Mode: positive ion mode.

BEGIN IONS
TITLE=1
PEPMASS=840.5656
840.565 18 C42H82NO15+ (precursor)
321.240 2
278.219 8
277.214 63 C18H29O2+
259.203 4 C18H27O+
234.193 5
233.189 63 C16H25O+
221.135 3
209.118 2
191.107 2
177.111 14 C8H17O4+
175.097 2
165.089 10 C10H13O2+
163.112 2
149.094 2
147.081 9
135.081 2
134.088 2
133.085 100 C6H13O3+
131.069 8 C6H11O3+
121.063 8 C8H9O+
113.131 3
90.062 3
89.059 93 C4H9O2+
87.043 17 C4H7O2+
71.085 4 C5H11+
57.070 2
45.033 2
END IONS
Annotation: C42H82NO15+; most likely C42H78O15 as [M+NH4]+. No structure assigned. Estimated probability 0.72. It comes off at 9.8 min.
Structure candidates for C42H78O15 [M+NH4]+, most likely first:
  Triton X-100.14, CC(C)(C)CC(C)(C)c1ccc(OCCOCCOCCOCCOCCOCCOCCOCCOCCOCCOCCOCCOCCOCCO)cc1 0.30
  CCCCCCCCc1ccc(OCCOCCOCCOCCOCCOCCOCCOCCOCCOCCOCCOCCOCCOCCO)cc1 0.15
  none of these 0.55

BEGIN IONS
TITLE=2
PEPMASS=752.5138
752.513 94 C38H74NO13+ (precursor)
735.496 3
321.241 2
278.218 8
277.215 50 C18H29O2+ from *CCOCCOc1ccc(C(C)(C)CC(C)(C)C)cc1
259.205 2
234.192 12
233.189 87 C16H25O+ from *CCOc1ccc(C(C)(C)CC(C)(C)C)cc1
209.116 3
177.111 12 C8H17O4+ from *CCOCCOCCOCCO
175.097 2
165.090 10 C10H13O2+
163.111 5 C11H15O+
149.095 4 C10H13O+
147.079 12 C10H11O+
135.079 3
134.089 3
133.085 80 C6H13O3+ from *CCOCCOCCO
131.070 3
121.064 17 C8H9O+
119.088 1
103.054 1
90.061 3
89.059 100 C4H9O2+ from *CCOCCO
87.044 14 C4H7O2+
71.085 5 C5H11+ from *CC(C)(C)C
57.069 1
45.033 3
END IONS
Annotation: [M+NH4]+ of C38H70O13, probably CC(C)(C)CC(C)(C)c1ccc(OCCOCCOCCOCCOCCOCCOCCOCCOCCOCCOCCOCCO)cc1. Class: Benzene and substituted derivatives. Estimated probability 0.73. It comes off at 9.8 min.
Structure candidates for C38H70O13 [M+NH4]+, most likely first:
  CC(C)(C)CC(C)(C)c1ccc(OCCOCCOCCOCCOCCOCCOCCOCCOCCOCCOCCOCCO)cc1 0.73
  CCCCCCCCc1ccc(OCCOCCOCCOCCOCCOCCOCCOCCOCCOCCOCCOCCO)cc1 0.04
  none of these 0.23

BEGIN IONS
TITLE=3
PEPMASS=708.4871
708.488 100 C36H70NO12+ (precursor)
692.478 1
691.458 5 C36H67O12+ loss of NH3
321.243 1
278.216 3
277.215 31 C18H29O2+
234.193 6
233.189 56 C16H25O+
209.115 1
177.112 7 C8H17O4+
175.097 1
165.091 7 C10H13O2+
163.112 3
149.096 3 C10H13O+
147.080 8 C10H11O+
135.116 1
135.081 2
134.088 1
133.085 39 C6H13O3+
131.069 2
121.064 12 C8H9O+
113.133 2
90.062 1
89.059 67 C4H9O2+
87.043 10 C4H7O2+
71.085 3 C5H11+
57.069 2
45.033 3
END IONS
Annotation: Tentatively Octoxynol-11, CC(C)(C)CC(C)(C)c1ccc(OCCOCCOCCOCCOCCOCCOCCOCCOCCOCCOCCO)cc1 (C36H66O12, [M+NH4]+). Estimated probability 0.57. It comes off at 9.9 min.
Structure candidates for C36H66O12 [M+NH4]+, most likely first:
  Octoxynol-11, CC(C)(C)CC(C)(C)c1ccc(OCCOCCOCCOCCOCCOCCOCCOCCOCCOCCOCCO)cc1 0.57
  CCCCCCCCc1ccc(OCCOCCOCCOCCOCCOCCOCCOCCOCCOCCOCCO)cc1 0.08
  none of these 0.35

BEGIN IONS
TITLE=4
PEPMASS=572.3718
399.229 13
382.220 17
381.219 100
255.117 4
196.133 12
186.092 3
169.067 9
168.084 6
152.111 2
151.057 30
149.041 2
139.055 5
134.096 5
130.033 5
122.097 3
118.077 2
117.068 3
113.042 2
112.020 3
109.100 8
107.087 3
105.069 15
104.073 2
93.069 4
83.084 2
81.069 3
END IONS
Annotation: By mass alone: 109.100 C8H13+, 105.069 C8H9+. It comes off at 9.9 min.

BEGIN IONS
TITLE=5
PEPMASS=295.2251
277.214 55 C18H29O2+ loss of H2O
259.201 5
249.223 11
231.214 6
221.223 5
161.133 17
151.111 100 C10H15O+
149.131 5 C11H17+
137.131 5 C10H17+
133.101 12 C10H13+
125.098 8
121.100 16 C9H13+
109.100 6 C8H13+
107.084 21 C8H11+
105.070 9 C8H9+
97.064 5 C6H9O+
95.086 10 C7H11+
95.048 23 C6H7O+
93.070 20 C7H9+
91.054 19 C7H7+
83.049 12 C5H7O+
81.069 31 C6H9+
81.033 31 C5H5O+
79.054 19 C6H7+
69.069 6 C5H9+
67.054 12 C5H7+
55.053 7 C4H7+
53.038 5 C4H5+
END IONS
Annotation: A weak lead: FA 18:3;O, C18H30O3, [M+H]+. Estimated probability 0.53. It comes off at 9.9 min.

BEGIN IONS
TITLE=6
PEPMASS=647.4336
647.434 38 C34H63O11+ (precursor)
353.211 3
321.241 22 C20H33O3+
309.188 4
283.172 5
278.218 5
277.214 40 C18H29O2+
265.165 4
234.194 4
233.188 49 C16H25O+
221.136 18 C10H21O5+
211.132 4
209.117 4
177.111 57 C8H17O4+
175.096 11 C8H15O4+
165.091 9 C10H13O2+
163.111 4 C11H15O+
149.095 3
147.080 13 C10H11O+
135.079 4 C9H11O+
133.085 100 C6H13O3+
131.070 11 C6H11O3+
121.064 24 C8H9O+
93.069 4
89.059 84 C4H9O2+
87.043 13 C4H7O2+
71.085 10 C5H11+
45.033 6 C2H5O+
END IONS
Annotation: C34H63O11+; most likely C34H62O11 as [M+H]+. No structure assigned. Estimated probability 0.90. It comes off at 9.9 min.
Structure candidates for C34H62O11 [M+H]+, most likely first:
  Oxtoxynol-10, CC(C)(C)CC(C)(C)c1ccc(OCCOCCOCCOCCOCCOCCOCCOCCOCCOCCO)cc1 0.46
  none of these 0.54

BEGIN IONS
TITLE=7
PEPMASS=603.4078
603.408 49 C32H59O10+ (precursor)
491.284 11 C24H43O10+
322.244 4
321.241 23 C20H33O3+
303.231 5 C20H31O2+
283.177 4
278.216 5
277.215 56 C18H29O2+
265.165 4
234.192 7
233.189 45 C16H25O+
221.138 15 C10H21O5+
211.133 4
178.115 4
177.111 61 C8H17O4+
175.097 5
165.090 10 C10H13O2+
163.110 5 C11H15O+
149.096 5 C10H13O+
147.079 12
135.080 4 C9H11O+
133.085 100 C6H13O3+
131.070 11 C6H11O3+
121.064 26 C8H9O+
89.059 81 C4H9O2+
87.044 15 C4H7O2+
71.085 10 C5H11+
57.069 4
END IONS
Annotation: Tentatively Igepal CA, CC(C)(C)CC(C)(C)c1ccc(OCCOCCOCCOCCOCCOCCOCCOCCOCCO)cc1 (C32H58O10, [M+H]+). Class: Benzene and substituted derivatives. Estimated probability 0.56. It comes off at 9.9 min.
Structure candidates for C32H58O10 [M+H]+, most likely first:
  Igepal CA, CC(C)(C)CC(C)(C)c1ccc(OCCOCCOCCOCCOCCOCCOCCOCCOCCO)cc1 0.56
  none of these 0.44

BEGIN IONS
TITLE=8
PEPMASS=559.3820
559.381 43 C30H55O9+ (precursor)
448.257 4
447.258 24 C22H39O9+
321.241 20 C20H33O3+
303.231 4 C20H31O2+
278.217 8
277.214 56 C18H29O2+
253.142 4
233.189 30 C16H25O+
221.137 12 C10H21O5+
209.116 7 C12H17O3+
191.107 4
177.111 56 C8H17O4+
175.096 3
165.090 14 C10H13O2+
163.111 6 C11H15O+
149.096 3
147.079 9 C10H11O+
135.079 4 C9H11O+
134.089 4
133.085 100 C6H13O3+
131.069 7 C6H11O3+
121.064 26 C8H9O+
91.053 4
89.059 63 C4H9O2+
87.044 7 C4H7O2+
71.085 4 C5H11+
45.033 4 C2H5O+
END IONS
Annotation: Tentatively Anapoe-X-114, CC(C)(C)CC(C)(C)c1ccc(OCCOCCOCCOCCOCCOCCOCCOCCO)cc1 or a related isomer (C30H54O9, [M+H]+). Class: Benzene and substituted derivatives. Estimated probability 0.51. It comes off at 9.9 min.
Structure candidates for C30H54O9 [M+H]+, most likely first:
  Anapoe-X-114, CC(C)(C)CC(C)(C)c1ccc(OCCOCCOCCOCCOCCOCCOCCOCCO)cc1 0.41
  none of these 0.59

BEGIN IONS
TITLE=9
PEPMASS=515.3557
515.357 24 C28H51O8+ (precursor)
404.234 7
403.231 34 C20H35O8+ from *c1ccc(OCCOCCOCCOCCOCCOCCOCCO)cc1
321.241 14 C20H33O3+ from *CCOCCOCCOc1ccc(C(C)(C)CC(C)(C)C)cc1
315.180 5 C16H27O6+
278.220 8
277.215 57 C18H29O2+ from *CCOCCOc1ccc(C(C)(C)CC(C)(C)C)cc1
259.204 4
234.191 3
233.188 27 C16H25O+ from *CCOc1ccc(C(C)(C)CC(C)(C)C)cc1
221.137 6
209.116 10 C12H17O3+
191.107 4
177.111 45
165.091 23 C10H13O2+
147.079 12 C10H11O+
135.080 5 C9H11O+
134.089 7
133.085 100
131.069 4 C6H11O3+
121.064 37 C8H9O+
93.070 6 C7H9+
91.054 6 C7H7+
89.059 61
87.044 5 C4H7O2+
71.085 8 C5H11+ from *CC(C)(C)C
57.070 5 C4H9+ from *C(C)(C)C
45.033 4
END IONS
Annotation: [M+H]+ of C28H50O8, probably CC(C)(C)CC(C)(C)c1ccc(OCCOCCOCCOCCOCCOCCOCCO)cc1. Estimated probability 0.71. It comes off at 9.9 min.
Structure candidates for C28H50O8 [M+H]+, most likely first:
  CC(C)(C)CC(C)(C)c1ccc(OCCOCCOCCOCCOCCOCCOCCO)cc1 0.71
  none of these 0.29

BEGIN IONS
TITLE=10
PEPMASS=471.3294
471.329 14 C26H47O7+ (precursor)
360.210 11
359.205 84 C18H31O7+ from *c1ccc(OCCOCCOCCOCCOCCOCCO)cc1
315.177 6 C16H27O6+
278.219 6
277.215 48 C18H29O2+ from *CCOCCOc1ccc(C(C)(C)CC(C)(C)C)cc1
271.154 8 C14H23O5+
233.189 26 C16H25O+ from *CCOc1ccc(C(C)(C)CC(C)(C)C)cc1
221.138 4
209.116 23 C12H17O3+
177.111 35
165.090 45 C10H13O2+
163.114 4
147.079 7 C10H11O+
135.080 4
134.089 3
133.085 100
121.064 58 C8H9O+
119.085 6 C9H11+
119.050 4
118.077 7
93.069 11 C7H9+
91.054 12 C7H7+
89.059 66
87.044 4 C4H7O2+
71.086 11 C5H11+ from *CC(C)(C)C
57.069 6 C4H9+ from *C(C)(C)C
45.034 10 C2H5O+
END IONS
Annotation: [M+H]+ of C26H46O7, probably CC(C)(C)CC(C)(C)c1ccc(OCCOCCOCCOCCOCCOCCO)cc1. Class: Benzene and substituted derivatives. Estimated probability 0.70. It comes off at 9.9 min.
Structure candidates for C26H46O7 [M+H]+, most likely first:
  CC(C)(C)CC(C)(C)c1ccc(OCCOCCOCCOCCOCCOCCO)cc1 0.70
  none of these 0.30

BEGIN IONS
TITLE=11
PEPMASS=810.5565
810.554 30 C41H80NO14+ (precursor)
335.258 2
292.234 3
291.230 55 C19H31O2+
273.220 3
248.208 8
247.204 67 C17H27O+
209.117 2
193.121 2
177.112 15 C8H17O4+
167.107 2
165.089 9
163.111 3
149.097 2
147.079 8 C10H11O+
135.080 3
134.089 4
133.085 84 C6H13O3+
131.069 5 C6H11O3+
121.064 13 C8H9O+
117.091 4
90.062 2
89.059 100 C4H9O2+
87.043 14 C4H7O2+
85.101 4
71.084 8 C5H11+
57.070 3
45.033 6 C2H5O+
END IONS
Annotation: Tentatively CCCCCCCCCc1ccc(OCCOCCOCCOCCOCCOCCOCCOCCOCCOCCOCCOCCOCCO)cc1 or a related isomer (C41H76O14, [M+NH4]+). Estimated probability 0.52. It comes off at 10.1 min.
Structure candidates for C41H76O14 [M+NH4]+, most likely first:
  CCCCCCCCCc1ccc(OCCOCCOCCOCCOCCOCCOCCOCCOCCOCCOCCOCCOCCO)cc1 0.23
  CCCCCCC(C)(C)c1ccc(OCCOCCOCCOCCOCCOCCOCCOCCOCCOCCOCCOCCOCCO)cc1 0.05
  CCC(C)CCC(CC)c1ccc(OCCOCCOCCOCCOCCOCCOCCOCCOCCOCCOCCOCCOCCO)cc1 0.05
  CCCCCC(C)(CC)c1ccc(OCCOCCOCCOCCOCCOCCOCCOCCOCCOCCOCCOCCOCCO)cc1 0.03
  none of these 0.64

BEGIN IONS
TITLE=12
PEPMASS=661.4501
661.450 51 C35H65O11+ (precursor)
535.310 6 C26H47O11+
336.260 4
335.257 12 C21H35O3+
292.230 4
291.231 38 C19H31O2+
273.222 5
265.164 8 C12H25O6+
247.204 61 C17H27O+
235.131 6 C14H19O3+
221.137 15 C10H21O5+
209.116 4
177.111 42 C8H17O4+
175.095 9 C8H15O4+
165.091 13 C10H13O2+
163.113 6
147.081 19
135.083 4
134.090 5
133.085 100 C6H13O3+
131.071 7
121.064 28 C8H9O+
119.085 4 C9H11+
90.061 4
89.059 94 C4H9O2+
87.044 12 C4H7O2+
71.085 10 C5H11+
57.069 6 C4H9+
END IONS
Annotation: Tentatively CCCCCCCCCc1ccc(OCCOCCOCCOCCOCCOCCOCCOCCOCCOCCO)cc1 or a related isomer (C35H64O11, [M+H]+). Estimated probability 0.51. It comes off at 10.1 min.
Structure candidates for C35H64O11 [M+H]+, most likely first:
  CCCCCCCCCc1ccc(OCCOCCOCCOCCOCCOCCOCCOCCOCCOCCO)cc1 0.24
  CCCCCCCCCc1ccccc1OCCOCCOCCOCCOCCOCCOCCOCCOCCOCCO 0.06
  CCCCCCC(C)(C)c1ccc(OCCOCCOCCOCCOCCOCCOCCOCCOCCOCCO)cc1 0.04
  none of these 0.66

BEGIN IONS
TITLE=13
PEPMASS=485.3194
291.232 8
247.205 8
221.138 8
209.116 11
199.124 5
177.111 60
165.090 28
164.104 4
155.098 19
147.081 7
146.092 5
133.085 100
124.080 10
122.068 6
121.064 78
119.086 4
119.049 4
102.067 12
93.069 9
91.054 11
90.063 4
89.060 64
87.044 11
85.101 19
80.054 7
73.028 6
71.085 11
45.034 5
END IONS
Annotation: By mass alone: 133.085 C6H13O3+, 121.064 C8H9O+, 93.069 C7H9+, 91.054 C7H7+, 89.060 C4H9O2+, 87.044 C4H7O2+, 85.101 C6H13+, 73.028 C3H5O2+, 71.085 C5H11+. Ranked ion formulas (unconfirmed): C25H45N2O7+ 0.40. It comes off at 10.1 min.

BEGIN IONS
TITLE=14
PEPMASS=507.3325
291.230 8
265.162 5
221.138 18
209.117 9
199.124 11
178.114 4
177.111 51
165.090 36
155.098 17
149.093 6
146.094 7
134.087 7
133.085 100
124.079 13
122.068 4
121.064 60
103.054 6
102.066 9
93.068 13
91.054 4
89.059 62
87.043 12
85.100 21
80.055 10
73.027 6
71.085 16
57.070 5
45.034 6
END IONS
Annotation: By mass alone: 103.054 C8H7+, 89.059 C4H9O2+, 87.043 C4H7O2+, 85.100 C6H13+, 71.085 C5H11+, 57.070 C4H9+, 45.034 C2H5O+. It comes off at 10.1 min.

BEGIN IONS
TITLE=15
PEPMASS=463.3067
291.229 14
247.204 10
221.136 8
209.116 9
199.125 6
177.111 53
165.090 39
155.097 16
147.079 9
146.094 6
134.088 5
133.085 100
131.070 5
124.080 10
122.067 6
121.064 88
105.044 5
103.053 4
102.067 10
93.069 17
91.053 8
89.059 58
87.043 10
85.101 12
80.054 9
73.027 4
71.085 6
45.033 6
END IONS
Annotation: By mass alone: 105.044 C6H5N2+, 91.053 C7H7+, 89.059 C4H9O2+, 87.043 C4H7O2+, 85.101 C6H13+, 71.085 C5H11+, 45.033 C2H5O+. It comes off at 10.1 min.

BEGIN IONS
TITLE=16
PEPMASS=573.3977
573.399 59 C31H57O9+ (precursor)
448.260 7
447.256 34 C22H39O9+
359.204 4
336.258 4
335.257 16 C21H35O3+
292.234 7
291.230 58 C19H31O2+
265.167 4
253.143 4
248.208 4
247.205 34 C17H27O+
221.137 15
211.131 7 C12H19O3+
209.117 8 C12H17O3+
177.111 60
175.097 4
165.090 16 C10H13O2+
147.080 13 C10H11O+
134.089 5
133.085 100
131.070 8 C6H11O3+
121.064 32 C8H9O+
93.070 5 C7H9+
89.059 76
87.044 11 C4H7O2+
71.085 8 C5H11+
45.033 5 C2H5O+
END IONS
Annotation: Tentatively CCCCCCC(C)(C)c1ccc(OCCOCCOCCOCCOCCOCCOCCOCCO)cc1 or a related isomer (C31H56O9, [M+H]+). Estimated probability 0.50. It comes off at 10.1 min.
Structure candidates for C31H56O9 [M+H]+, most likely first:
  CCCCCCC(C)(C)c1ccc(OCCOCCOCCOCCOCCOCCOCCOCCO)cc1 0.18
  CCCCCCCCCc1ccc(OCCOCCOCCOCCOCCOCCOCCOCCO)cc1 0.15
  none of these 0.67

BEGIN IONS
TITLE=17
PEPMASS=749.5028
749.502 39 C39H73O13+ (precursor)
353.216 4 C16H33O8+
335.256 9 C21H35O3+
309.191 6
292.233 5
291.231 37 C19H31O2+
283.173 4 C12H27O7+
273.221 5 C19H29O+
265.164 5 C12H25O6+
248.209 9
247.204 68 C17H27O+
221.138 14 C10H21O5+
209.116 4 C12H17O3+
177.111 38 C8H17O4+
175.095 10 C8H15O4+
165.089 9 C10H13O2+
163.111 4 C11H15O+
149.094 6
147.080 11 C10H11O+
133.085 84 C6H13O3+
131.069 10 C6H11O3+
121.064 22 C8H9O+
90.063 3
89.059 100 C4H9O2+
87.043 19 C4H7O2+
85.100 12 C6H13+
71.085 4 C5H11+
45.033 5 C2H5O+
END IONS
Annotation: Tentatively CCCCCCCCCc1ccc(OCCOCCOCCOCCOCCOCCOCCOCCOCCOCCOCCOCCO)cc1 or a related isomer (C39H72O13, [M+H]+). Estimated probability 0.52. It comes off at 10.1 min.
Structure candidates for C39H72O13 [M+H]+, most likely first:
  CCCCCCCCCc1ccc(OCCOCCOCCOCCOCCOCCOCCOCCOCCOCCOCCOCCO)cc1 0.38
  none of these 0.62

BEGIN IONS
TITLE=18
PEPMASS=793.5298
793.530 57 C41H77O14+ (precursor)
397.243 4
353.216 5 C16H33O8+
335.256 9 C21H35O3+
317.247 3
309.190 7 C14H29O7+
292.235 6
291.231 60 C19H31O2+
273.220 4
265.163 6 C12H25O6+
248.208 10
247.204 84 C17H27O+
221.137 9 C10H21O5+
219.121 3
177.111 29 C8H17O4+
175.096 12 C8H15O4+
165.091 9 C10H13O2+
163.111 3
149.095 8 C10H13O+
147.080 13 C10H11O+
135.080 3
134.088 4
133.085 100 C6H13O3+
131.070 11 C6H11O3+
121.064 20 C8H9O+
89.059 92 C4H9O2+
87.044 23 C4H7O2+
85.100 10 C6H13+
END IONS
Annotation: Tentatively CCCCCCCCCc1ccc(OCCOCCOCCOCCOCCOCCOCCOCCOCCOCCOCCOCCOCCO)cc1 or a related isomer (C41H76O14, [M+H]+). Class: Phenol ethers. Estimated probability 0.52. It comes off at 10.1 min.
Structure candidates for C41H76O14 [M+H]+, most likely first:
  CCCCCCCCCc1ccc(OCCOCCOCCOCCOCCOCCOCCOCCOCCOCCOCCOCCOCCO)cc1 0.31
  CCC(C)CCC(CC)c1ccc(OCCOCCOCCOCCOCCOCCOCCOCCOCCOCCOCCOCCOCCO)cc1 0.05
  CCCCCCC(C)(C)c1ccc(OCCOCCOCCOCCOCCOCCOCCOCCOCCOCCOCCOCCOCCO)cc1 0.03
  none of these 0.61

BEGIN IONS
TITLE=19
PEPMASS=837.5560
837.555 49 C43H81O15+ (precursor)
397.241 4
353.215 4
335.257 4 C21H35O3+
309.189 4 C14H29O7+
292.234 8
291.230 62 C19H31O2+
273.220 5 C19H29O+
265.164 5 C12H25O6+
248.207 10
247.204 78 C17H27O+
221.137 7 C10H21O5+
177.111 29 C8H17O4+
175.095 10 C8H15O4+
165.090 11 C10H13O2+
163.111 4 C11H15O+
149.095 7 C10H13O+
147.080 13 C10H11O+
135.080 4
134.089 3
133.085 100 C6H13O3+
131.070 10 C6H11O3+
121.064 17 C8H9O+
117.091 3
90.062 3
89.059 89 C4H9O2+
87.043 24 C4H7O2+
85.101 8 C6H13+
END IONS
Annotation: Tentatively CCCCCCCCCc1ccc(OCCOCCOCCOCCOCCOCCOCCOCCOCCOCCOCCOCCOCCOCCO)cc1 or a related isomer (C43H80O15, [M+H]+). Class: Phenol ethers. Estimated probability 0.51. It comes off at 10.1 min.
Structure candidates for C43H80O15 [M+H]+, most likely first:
  CCCCCCCCCc1ccc(OCCOCCOCCOCCOCCOCCOCCOCCOCCOCCOCCOCCOCCOCCO)cc1 0.42
  CCC(C)CCC(CC)c1ccc(OCCOCCOCCOCCOCCOCCOCCOCCOCCOCCOCCOCCOCCOCCO)cc1 0.03
  none of these 0.55

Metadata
Sample origin: Streptomyces sp. BRA-346
Instrument: ESI-qQTOF Impact II
Study design: Streptomyces sp. BRA-346 was cultured in A1 medium with or without chemical elicitors to induce epoxyketone peptide production. Crude ethyl acetate extracts and 50% methanol C8 fractions were compared by UPLC-MS/MS and molecular networking.
Dose: 100 ug/ml
Treatment: ampicillin
Medium: A1 medium
Extract: ethyl acetate crude extract
Dataset: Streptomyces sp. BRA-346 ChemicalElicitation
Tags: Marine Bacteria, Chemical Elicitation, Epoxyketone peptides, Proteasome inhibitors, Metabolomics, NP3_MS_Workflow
